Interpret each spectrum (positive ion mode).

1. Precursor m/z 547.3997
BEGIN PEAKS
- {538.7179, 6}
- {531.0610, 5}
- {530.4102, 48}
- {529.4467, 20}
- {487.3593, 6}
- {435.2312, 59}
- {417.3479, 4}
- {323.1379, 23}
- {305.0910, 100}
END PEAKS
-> Ion formula C33H55O6+; adduct and structure open. This scan alone may not settle the call. Much of the strong signal is not assigned to this ion. It comes off at 76.8 min.

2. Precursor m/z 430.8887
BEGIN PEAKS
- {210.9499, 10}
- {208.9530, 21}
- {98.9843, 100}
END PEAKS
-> Likely inorganic or metal-containing ion. (p = 0.80). It comes off at 77.1 min.

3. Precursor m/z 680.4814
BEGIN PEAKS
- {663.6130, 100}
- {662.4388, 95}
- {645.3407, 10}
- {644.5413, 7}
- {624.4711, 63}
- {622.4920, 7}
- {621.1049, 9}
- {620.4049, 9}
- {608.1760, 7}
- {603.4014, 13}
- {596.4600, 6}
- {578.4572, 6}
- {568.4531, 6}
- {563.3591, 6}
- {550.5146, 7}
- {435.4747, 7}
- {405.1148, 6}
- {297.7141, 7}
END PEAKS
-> Ion formula probably C42H67NO4P+. This ion alone may not settle the call. It comes off at 76.3 min.

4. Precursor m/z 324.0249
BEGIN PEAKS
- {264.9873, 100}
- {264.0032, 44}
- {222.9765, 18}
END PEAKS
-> Mass differences fit C2H4O2 to 264.0032. Candidate ion formulas, none certain: C8H16KNO8P+ 0.37. It comes off at 76.9 min.

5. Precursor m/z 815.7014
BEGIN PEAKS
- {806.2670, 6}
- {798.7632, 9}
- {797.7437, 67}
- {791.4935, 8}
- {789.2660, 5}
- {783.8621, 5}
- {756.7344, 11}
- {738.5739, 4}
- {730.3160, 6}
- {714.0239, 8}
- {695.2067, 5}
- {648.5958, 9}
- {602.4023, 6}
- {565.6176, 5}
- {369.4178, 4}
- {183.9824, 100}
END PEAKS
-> Ion formula probably C47H96N2O6P+. It comes off at 76.5 min.

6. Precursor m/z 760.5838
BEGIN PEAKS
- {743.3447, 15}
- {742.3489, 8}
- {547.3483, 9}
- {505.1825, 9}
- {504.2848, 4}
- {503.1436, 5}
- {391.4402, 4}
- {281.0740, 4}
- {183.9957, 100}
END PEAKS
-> Ion formula probably C42H83NO8P+. It comes off at 76.3 min.

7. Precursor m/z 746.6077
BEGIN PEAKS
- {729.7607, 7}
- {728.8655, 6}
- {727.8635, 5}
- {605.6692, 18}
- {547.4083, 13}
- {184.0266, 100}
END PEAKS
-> Ion formula probably C42H85NO7P+. This scan alone may not settle the call. It comes off at 76.5 min.

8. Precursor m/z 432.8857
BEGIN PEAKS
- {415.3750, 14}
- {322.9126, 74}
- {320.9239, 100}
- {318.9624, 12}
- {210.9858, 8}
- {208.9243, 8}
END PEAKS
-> Likely inorganic or metal-containing ion. This scan alone may not settle the call. (p = 0.73). It comes off at 77.4 min.

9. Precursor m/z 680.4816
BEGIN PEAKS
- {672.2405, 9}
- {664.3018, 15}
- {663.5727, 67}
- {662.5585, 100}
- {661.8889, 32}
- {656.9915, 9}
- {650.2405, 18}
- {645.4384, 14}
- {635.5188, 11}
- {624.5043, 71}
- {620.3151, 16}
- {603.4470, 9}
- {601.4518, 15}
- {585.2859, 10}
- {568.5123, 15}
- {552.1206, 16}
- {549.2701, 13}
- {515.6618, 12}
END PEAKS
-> Ion formula probably C42H67NO4P+. This ion alone may not settle the call. It comes off at 77.4 min.

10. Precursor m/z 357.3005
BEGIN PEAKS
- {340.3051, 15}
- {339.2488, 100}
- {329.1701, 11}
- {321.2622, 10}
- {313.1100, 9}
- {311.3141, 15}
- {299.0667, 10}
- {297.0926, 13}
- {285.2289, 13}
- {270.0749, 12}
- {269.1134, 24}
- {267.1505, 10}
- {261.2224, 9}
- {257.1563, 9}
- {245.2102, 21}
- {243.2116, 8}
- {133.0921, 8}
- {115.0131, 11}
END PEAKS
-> Ion formula probably C21H41O4+. Much of the strong signal is not assigned to this ion. It comes off at 77.0 min.

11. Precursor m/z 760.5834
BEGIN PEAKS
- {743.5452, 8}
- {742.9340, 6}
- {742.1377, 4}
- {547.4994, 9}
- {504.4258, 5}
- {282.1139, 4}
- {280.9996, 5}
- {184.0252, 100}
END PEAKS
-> Ion formula probably C42H83NO8P+. This scan alone may not settle the call. It comes off at 77.4 min.

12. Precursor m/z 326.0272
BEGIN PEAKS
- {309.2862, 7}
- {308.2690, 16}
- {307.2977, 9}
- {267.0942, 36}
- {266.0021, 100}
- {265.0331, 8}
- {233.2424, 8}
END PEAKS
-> Likely inorganic or metal-containing ion. This scan alone may not settle the call. (p = 0.78). It comes off at 76.3 min.

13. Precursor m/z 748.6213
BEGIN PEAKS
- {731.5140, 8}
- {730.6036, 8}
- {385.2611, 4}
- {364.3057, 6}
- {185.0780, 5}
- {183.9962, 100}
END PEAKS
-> Ion formula probably C42H87NO7P+. This scan alone may not settle the call. It comes off at 76.3 min.

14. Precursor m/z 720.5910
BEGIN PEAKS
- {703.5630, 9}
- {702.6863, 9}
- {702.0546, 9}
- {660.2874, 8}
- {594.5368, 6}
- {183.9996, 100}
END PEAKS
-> Ion formula probably C40H83NO7P+. (p = 0.56). It comes off at 76.9 min.
Assigned peaks: 183.9996 = C3H7NO6P+; 703.5630 = C40H80O7P+ (NH3 lost)

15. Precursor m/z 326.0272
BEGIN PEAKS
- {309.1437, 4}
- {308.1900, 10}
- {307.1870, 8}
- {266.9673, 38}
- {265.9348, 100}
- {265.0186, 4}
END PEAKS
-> Likely inorganic or metal-containing ion. This scan alone may not settle the call. (p = 0.78). It comes off at 77.3 min.

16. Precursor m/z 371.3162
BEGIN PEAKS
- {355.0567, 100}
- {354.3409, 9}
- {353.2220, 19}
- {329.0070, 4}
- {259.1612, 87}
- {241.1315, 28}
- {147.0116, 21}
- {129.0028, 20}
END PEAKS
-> Ion formula C22H43O4+; adduct and structure open. This scan alone may not settle the call. Much of the strong signal is not assigned to this ion. It comes off at 76.9 min.

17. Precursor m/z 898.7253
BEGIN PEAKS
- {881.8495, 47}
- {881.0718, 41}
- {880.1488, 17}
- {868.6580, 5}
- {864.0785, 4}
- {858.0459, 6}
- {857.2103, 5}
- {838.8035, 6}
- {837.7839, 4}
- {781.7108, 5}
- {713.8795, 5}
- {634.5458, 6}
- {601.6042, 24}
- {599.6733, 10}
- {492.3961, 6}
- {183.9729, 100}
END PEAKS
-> Ion formula probably C52H101NO8P+. This scan alone may not settle the call. Much of the strong signal is not assigned to this ion. It comes off at 77.5 min.

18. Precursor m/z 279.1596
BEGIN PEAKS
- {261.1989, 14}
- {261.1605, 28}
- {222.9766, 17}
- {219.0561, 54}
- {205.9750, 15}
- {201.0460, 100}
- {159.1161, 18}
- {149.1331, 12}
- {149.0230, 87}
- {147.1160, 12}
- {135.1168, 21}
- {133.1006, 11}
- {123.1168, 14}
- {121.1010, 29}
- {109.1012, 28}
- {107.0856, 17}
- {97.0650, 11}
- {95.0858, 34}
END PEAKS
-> Likely formula C16H22O4 ([M+H]+, ion C16H23O4+). (p = 0.73). It comes off at 76.5 min.
Assigned peaks: 95.0858 = C7H11+ (C9H12O4 lost); 97.0650 = C6H9O+ (C10H14O3 lost); 107.0856 = C8H11+ (C8H12O4 lost); 109.1012 = C8H13+ (C8H10O4 lost); 121.1010 = C9H13+ (C7H10O4 lost); 123.1168 = C9H15+ (C7H8O4 lost); 133.1006 = C10H13+ (C6H10O4 lost); 135.1168 = C10H15+ (C6H8O4 lost); 147.1160 = C11H15+ (C5H8O4 lost); 149.0230 = C8H5O3+ (C8H18O lost); 149.1331 = C11H17+ (C5H6O4 lost); 159.1161 = C12H15+ (C4H8O4 lost)

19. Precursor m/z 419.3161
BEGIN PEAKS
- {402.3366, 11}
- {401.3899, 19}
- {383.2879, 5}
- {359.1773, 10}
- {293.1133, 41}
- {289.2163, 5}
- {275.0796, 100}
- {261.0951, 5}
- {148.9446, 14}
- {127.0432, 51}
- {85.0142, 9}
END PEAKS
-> Ion formula C26H43O4+; adduct and structure open. This scan alone may not settle the call. Much of the strong signal is not assigned to this ion. It comes off at 76.2 min.

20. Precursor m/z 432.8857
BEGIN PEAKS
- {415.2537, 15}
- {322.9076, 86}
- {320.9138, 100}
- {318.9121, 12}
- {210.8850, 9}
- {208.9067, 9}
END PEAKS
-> Likely inorganic or metal-containing ion. (p = 0.80). It comes off at 76.3 min.

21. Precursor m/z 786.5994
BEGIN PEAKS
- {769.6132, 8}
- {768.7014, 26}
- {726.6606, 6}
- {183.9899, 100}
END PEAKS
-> Ion formula probably C44H85NO8P+. This scan alone may not settle the call. It comes off at 77.3 min.

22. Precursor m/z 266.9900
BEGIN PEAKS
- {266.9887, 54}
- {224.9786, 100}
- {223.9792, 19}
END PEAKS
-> Likely inorganic or metal-containing ion. (p = 0.80). It comes off at 76.5 min.

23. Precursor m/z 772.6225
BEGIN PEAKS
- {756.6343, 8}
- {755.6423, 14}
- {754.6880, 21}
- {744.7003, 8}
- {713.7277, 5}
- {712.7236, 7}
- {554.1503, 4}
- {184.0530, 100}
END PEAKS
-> Probably PC O-36:2, C44H86NO7P, as [M+H]+. (p = 0.74). It comes off at 77.1 min.

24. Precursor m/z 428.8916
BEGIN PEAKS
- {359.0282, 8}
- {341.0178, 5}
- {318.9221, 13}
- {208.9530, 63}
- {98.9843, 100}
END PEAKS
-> Ion formula C9H16Cl6O4P+; adduct and structure open. It comes off at 77.2 min.

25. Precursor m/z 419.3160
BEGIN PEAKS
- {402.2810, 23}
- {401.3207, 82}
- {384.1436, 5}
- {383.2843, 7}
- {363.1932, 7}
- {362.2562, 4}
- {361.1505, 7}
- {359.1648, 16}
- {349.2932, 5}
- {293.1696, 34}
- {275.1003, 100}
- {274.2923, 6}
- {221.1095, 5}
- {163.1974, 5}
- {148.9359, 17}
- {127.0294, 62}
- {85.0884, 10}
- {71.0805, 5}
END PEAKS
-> Ion formula probably C26H43O4+. This scan alone may not settle the call. Much of the strong signal is not assigned to this ion. It comes off at 77.3 min.

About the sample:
Organism or sample type: Homo sapiens
Acquired on: LTQ Orbitrap Velos
Strain: Calu-3
Treatment: mock infection
Material: cultured lung cells, lipid extract
Extract: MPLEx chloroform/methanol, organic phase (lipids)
Time: 7 h
Method: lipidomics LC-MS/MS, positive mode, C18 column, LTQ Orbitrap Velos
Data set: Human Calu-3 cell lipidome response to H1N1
